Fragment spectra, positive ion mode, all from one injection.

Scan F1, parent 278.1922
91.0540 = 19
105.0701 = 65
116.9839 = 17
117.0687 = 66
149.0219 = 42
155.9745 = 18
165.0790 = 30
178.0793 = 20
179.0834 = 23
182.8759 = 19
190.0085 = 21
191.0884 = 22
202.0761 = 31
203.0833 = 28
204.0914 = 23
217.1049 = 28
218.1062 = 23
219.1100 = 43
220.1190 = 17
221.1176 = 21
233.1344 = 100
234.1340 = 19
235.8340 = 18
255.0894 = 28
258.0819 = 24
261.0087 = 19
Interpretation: Precursor loses C2H7N to 233.1344. Composition C20H24N+; not identified further. This scan alone may not settle the call. RT 5.1 min.

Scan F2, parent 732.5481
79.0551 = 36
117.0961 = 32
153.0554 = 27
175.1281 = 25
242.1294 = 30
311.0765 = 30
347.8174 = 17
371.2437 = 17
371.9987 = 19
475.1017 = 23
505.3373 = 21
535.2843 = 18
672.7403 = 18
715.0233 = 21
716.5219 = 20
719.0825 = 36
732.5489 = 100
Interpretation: Tentative composition C36H78NO13+. This scan alone may not settle the call. RT 5.5 min.

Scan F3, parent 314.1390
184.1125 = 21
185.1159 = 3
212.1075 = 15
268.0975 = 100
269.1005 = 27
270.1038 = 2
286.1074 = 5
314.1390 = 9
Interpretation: Precursor loses C2H6O to 268.0975. [M+H]+ of C18H19NO4, probably Coumarin 314, CCOC(=O)c1cc2cc3c4c(c2oc1=O)CCCN4CCC3. Likely class: Coumarins and derivatives. Estimated probability 0.88. RT 5.0 min.
Candidates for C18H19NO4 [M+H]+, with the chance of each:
Coumarin 314, CCOC(=O)c1cc2cc3c4c(c2oc1=O)CCCN4CCC3, p=88%
something else, p=12%

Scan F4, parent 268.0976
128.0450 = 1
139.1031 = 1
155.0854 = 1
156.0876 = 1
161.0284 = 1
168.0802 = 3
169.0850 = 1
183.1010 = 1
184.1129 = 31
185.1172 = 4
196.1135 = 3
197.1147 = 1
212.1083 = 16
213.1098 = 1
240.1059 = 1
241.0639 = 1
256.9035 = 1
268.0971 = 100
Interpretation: Tentative composition C16H14NO3+. This scan alone may not settle the call. RT 5.0 min.

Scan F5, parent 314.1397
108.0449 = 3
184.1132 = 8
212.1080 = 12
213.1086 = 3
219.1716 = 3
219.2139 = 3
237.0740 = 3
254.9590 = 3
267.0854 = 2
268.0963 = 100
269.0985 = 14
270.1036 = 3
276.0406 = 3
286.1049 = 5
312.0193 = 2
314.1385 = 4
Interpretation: Precursor loses C2H6O to 268.0963. [M+H]+ of C18H19NO4, probably Coumarin 314, CCOC(=O)c1cc2cc3c4c(c2oc1=O)CCCN4CCC3. This scan alone may not settle the call. Estimated probability 0.85. RT 4.9 min.
Candidates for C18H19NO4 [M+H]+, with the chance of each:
Coumarin 314, CCOC(=O)c1cc2cc3c4c(c2oc1=O)CCCN4CCC3, p=85%
something else, p=15%

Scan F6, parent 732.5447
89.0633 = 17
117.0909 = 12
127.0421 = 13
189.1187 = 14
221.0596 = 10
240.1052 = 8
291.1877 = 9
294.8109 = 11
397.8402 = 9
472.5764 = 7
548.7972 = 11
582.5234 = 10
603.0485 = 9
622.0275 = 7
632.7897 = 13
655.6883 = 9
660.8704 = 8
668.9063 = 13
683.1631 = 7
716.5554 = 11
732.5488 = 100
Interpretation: Tentative composition C36H78NO13+. This scan alone may not settle the call. RT 5.5 min.

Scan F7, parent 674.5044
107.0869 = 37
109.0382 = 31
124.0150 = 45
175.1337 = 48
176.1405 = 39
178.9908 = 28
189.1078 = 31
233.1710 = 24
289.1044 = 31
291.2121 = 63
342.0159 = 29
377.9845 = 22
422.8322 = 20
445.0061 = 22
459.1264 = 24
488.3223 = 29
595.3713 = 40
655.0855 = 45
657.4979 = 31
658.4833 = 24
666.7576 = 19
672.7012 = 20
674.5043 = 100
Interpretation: Composition C33H72NO12+; not identified further. This scan alone may not settle the call. RT 5.3 min.

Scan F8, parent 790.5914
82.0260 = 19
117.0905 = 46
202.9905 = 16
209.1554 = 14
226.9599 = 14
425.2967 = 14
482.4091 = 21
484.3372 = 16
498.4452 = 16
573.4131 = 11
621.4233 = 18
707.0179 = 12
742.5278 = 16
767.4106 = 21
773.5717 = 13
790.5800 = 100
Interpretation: Tentative composition C39H84NO14+. This scan alone may not settle the call. RT 5.8 min.

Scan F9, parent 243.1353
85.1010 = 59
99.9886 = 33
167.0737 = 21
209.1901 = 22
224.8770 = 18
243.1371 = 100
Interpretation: Tentative composition C14H20NaO2+. This scan alone may not settle the call. RT 5.7 min.

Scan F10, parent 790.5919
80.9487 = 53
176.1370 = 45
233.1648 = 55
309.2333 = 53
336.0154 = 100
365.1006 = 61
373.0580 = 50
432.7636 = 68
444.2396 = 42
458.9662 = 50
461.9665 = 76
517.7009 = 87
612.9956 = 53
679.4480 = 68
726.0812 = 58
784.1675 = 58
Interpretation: Tentative composition C39H84NO14+. This scan alone may not settle the call. Much of the strong signal is not assigned to this ion. RT 5.8 min.

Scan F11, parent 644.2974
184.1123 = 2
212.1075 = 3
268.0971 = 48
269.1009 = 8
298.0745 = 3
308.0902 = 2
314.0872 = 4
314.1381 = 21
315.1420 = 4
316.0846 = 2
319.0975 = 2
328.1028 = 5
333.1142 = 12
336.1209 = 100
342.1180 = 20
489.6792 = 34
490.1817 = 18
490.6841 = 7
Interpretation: [2M+NH4]+ of C18H19NO4, probably Coumarin 314, CCOC(=O)c1cc2cc3c4c(c2oc1=O)CCCN4CCC3. Likely class: Coumarins and derivatives. Another ion of the same compound would help confirm this. Estimated probability 0.82. RT 5.0 min.

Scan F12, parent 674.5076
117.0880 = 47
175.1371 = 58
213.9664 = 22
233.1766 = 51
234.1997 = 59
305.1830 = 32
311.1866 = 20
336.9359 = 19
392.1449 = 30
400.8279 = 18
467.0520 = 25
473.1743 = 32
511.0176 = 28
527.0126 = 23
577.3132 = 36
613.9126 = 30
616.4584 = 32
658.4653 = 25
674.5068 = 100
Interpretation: Tentative composition C33H72NO12+. This scan alone may not settle the call. RT 5.2 min.

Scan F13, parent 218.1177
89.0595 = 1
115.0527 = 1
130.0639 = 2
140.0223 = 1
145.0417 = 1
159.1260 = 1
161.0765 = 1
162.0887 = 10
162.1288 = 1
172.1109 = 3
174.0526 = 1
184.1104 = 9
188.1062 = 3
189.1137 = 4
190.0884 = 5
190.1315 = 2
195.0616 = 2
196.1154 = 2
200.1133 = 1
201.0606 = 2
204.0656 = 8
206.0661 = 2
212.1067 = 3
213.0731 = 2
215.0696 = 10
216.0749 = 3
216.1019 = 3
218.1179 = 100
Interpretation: Precursor loses CH2O to 188.1062, CH2O2 to 172.1109. Composition C13H16NO2+; not identified further. This scan alone may not settle the call. RT 5.0 min.

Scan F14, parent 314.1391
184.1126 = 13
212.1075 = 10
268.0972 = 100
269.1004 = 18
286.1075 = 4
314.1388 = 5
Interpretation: Precursor loses C2H6O to 268.0972. [M+H]+ of C18H19NO4, probably Coumarin 314, CCOC(=O)c1cc2cc3c4c(c2oc1=O)CCCN4CCC3. Likely class: Coumarins and derivatives. Estimated probability 0.89. RT 5.0 min.
Candidates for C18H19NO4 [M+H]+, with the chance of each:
Coumarin 314, CCOC(=O)c1cc2cc3c4c(c2oc1=O)CCCN4CCC3, p=89%
something else, p=11%

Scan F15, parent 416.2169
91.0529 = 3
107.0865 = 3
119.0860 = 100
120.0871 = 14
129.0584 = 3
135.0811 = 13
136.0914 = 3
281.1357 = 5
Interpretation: Low-mass fragments fit 135.0811 C9H11O+, 119.0860 C9H11+. RT 5.2 min.

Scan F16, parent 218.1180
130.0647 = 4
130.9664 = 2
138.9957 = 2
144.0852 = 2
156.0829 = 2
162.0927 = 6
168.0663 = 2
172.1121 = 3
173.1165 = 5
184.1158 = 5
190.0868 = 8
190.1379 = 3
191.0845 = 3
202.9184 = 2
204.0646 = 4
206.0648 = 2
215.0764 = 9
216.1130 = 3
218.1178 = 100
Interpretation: Precursor loses C2H4 to 190.0868, CH2O2 to 172.1121. Tentative composition C13H16NO2+. RT 5.1 min.

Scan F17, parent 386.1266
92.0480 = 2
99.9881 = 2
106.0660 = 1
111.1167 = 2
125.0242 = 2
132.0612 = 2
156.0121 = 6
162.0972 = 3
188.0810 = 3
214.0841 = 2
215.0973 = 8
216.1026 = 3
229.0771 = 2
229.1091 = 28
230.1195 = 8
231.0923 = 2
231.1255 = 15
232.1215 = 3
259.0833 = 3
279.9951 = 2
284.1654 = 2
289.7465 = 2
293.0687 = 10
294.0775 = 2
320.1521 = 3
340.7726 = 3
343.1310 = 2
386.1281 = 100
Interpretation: C18H20N5O3S+; most likely C18H19N5O3S as [M+H]+. No structure assigned. Estimated probability 0.80. RT 4.8 min.

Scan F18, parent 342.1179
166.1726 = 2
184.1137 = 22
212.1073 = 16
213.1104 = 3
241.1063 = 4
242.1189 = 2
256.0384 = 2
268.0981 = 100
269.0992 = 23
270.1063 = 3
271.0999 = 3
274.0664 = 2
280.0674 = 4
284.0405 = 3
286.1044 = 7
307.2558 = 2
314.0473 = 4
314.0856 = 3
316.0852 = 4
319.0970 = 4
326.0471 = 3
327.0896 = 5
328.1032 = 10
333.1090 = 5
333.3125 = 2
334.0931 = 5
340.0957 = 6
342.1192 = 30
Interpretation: Reads as metal adduct ion. Estimated probability 0.51. RT 5.0 min.

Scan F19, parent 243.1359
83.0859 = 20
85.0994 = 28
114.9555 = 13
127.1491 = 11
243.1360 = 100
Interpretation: Tentative composition C14H20NaO2+. This scan alone may not settle the call. RT 5.7 min.

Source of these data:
Organism listed for the study: Homo sapiens
Mass spectrometer: maXis
Study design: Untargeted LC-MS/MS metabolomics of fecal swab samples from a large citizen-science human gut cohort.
Project: AmericanGut3K dataset
Accession: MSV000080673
